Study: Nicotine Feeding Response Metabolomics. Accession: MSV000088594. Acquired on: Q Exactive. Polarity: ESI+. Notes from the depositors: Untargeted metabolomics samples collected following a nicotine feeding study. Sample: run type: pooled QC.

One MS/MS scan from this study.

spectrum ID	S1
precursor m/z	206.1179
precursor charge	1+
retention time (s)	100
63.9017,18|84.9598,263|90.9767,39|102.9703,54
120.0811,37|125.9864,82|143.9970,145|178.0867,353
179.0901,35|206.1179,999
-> Probably not a sample metabolite as such: calcium adduct ion, CaC6H20N3O2+. Estimated probability 0.61.
